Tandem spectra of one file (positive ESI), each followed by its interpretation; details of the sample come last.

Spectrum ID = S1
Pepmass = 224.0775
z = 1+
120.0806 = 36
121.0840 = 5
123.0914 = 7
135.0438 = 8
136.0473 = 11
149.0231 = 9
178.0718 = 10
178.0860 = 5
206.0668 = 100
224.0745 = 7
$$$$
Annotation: Likely formula C8H9N5O3 ([M+H]+, ion C8H10N5O3+). Elutes at 0.6 min.
Peaks: m/z 178.0718 C7H8N5O+ (loss of CH2O2) | m/z 206.0668 C8H8N5O2+ (loss of H2O)

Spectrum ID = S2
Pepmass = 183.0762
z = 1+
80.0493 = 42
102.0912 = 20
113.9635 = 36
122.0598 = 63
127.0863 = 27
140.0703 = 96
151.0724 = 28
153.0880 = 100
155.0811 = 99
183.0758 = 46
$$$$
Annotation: Best ion formula, uncertain: C8H11N2O3+. Elutes at 0.6 min.
Peaks: m/z 80.0493 C5H6N+ | m/z 122.0598 C7H8NO+ (loss of CH3NO2) | m/z 127.0863 C6H11N2O+ (loss of C2O2) | m/z 140.0703 C7H10NO2+ (loss of HNCO) | m/z 155.0811 C7H11N2O2+ (loss of CO) | m/z 183.0758 precursor

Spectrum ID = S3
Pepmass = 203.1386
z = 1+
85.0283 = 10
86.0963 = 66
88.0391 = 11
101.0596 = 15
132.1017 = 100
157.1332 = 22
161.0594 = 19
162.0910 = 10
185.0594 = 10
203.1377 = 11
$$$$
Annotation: Likely formula C9H18N2O3 ([M+H]+, ion C9H19N2O3+). Likely class: Carboxylic acids and derivatives. Elutes at 0.6 min.
Peaks: m/z 85.0283 C4H5O2+ | m/z 86.0963 C5H12N+ | m/z 88.0391 C3H6NO2+ | m/z 101.0596 C5H9O2+ | m/z 132.1017 C6H14NO2+ (loss of C3H5NO) | m/z 157.1332 C8H17N2O+ (loss of CH2O2) | m/z 203.1377 precursor
Structure candidates for C9H18N2O3 [M+H]+, most likely first: Ala-Ile, CCC(C)C(NC(=O)C(C)N)C(=O)O: 30% | Ala-Leu, CC(C)CC(NC(=O)C(C)N)C(=O)O: 30% | H-Beta-Ala-Leu-OH, CC(C)CC(NC(=O)CCN)C(=O)O: 3% | none of these: 37%

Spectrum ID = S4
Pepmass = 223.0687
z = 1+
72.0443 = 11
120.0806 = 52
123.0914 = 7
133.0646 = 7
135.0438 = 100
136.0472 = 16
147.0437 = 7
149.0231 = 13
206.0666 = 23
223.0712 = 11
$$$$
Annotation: Likely formula C8H12N2O4 ([M+Na]+, ion C8H12N2NaO4+). Another ion of the same compound would help confirm this. Elutes at 0.6 min.
Peaks: m/z 72.0443 C3H6NO+ | m/z 120.0806 C8H10N+ | m/z 135.0438 C8H7O2+ (loss of H5N2NaO2) | m/z 149.0231 C8H5O3+ (loss of H7N2NaO) | m/z 206.0666 C8H11N2NaO3+• | m/z 223.0712 precursor

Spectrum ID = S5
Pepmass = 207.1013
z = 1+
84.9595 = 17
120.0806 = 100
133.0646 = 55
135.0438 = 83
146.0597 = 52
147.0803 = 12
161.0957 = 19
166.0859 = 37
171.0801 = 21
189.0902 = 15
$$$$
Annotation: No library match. Formula: undetermined. Losses from the precursor: H2O to 189.0902, 2 H2O to 171.0801, CH2O2 to 161.0957, C2H4O2 to 147.0803. Elutes at 0.6 min.

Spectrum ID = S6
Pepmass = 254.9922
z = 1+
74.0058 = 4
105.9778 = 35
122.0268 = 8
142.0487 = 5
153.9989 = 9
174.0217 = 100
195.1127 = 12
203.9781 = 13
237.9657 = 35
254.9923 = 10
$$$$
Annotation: Likely formula C6H10N2O3S3 ([M+H]+, ion C6H11N2O3S3+). Elutes at 0.6 min.
Peaks: m/z 74.0058 C2H4NS+ | m/z 105.9778 C2H4NS2+ | m/z 122.0268 C3H8NO2S+ | m/z 153.9989 C3H8NO2S2+ | m/z 174.0217 C6H8NO3S+ (loss of H3NS2) | m/z 203.9781 C6H6NO3S2+ (loss of H5NS) | m/z 237.9657 C6H8NO3S3+ (loss of NH3) | m/z 254.9923 precursor
Structure candidates for C6H10N2O3S3 [M+H]+, most likely first: NC1CSSSCC(C(=O)O)NC1=O (in silico): 11% | none of these: 89%

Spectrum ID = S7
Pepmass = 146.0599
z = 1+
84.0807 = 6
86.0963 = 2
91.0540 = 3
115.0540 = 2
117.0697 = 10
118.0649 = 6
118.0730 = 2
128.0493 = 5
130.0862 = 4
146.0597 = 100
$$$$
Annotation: Best ion formula, uncertain: C9H8NO+. Elutes at 0.6 min.

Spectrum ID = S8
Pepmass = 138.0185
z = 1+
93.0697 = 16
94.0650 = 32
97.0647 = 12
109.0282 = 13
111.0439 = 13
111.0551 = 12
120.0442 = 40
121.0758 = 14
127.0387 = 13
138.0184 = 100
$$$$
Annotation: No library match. Formula: undetermined. Elutes at 0.6 min.

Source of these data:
Sample origin: Alternaria
Acquired on: Q Exactive
Sample metadata: method: C18 reverse phase, positive ESI, Q Exactive; time: 3 weeks; material: fungal culture extract; extract: ethyl acetate
Dataset: Chemical and Genetic Fungal Diversity
MassIVE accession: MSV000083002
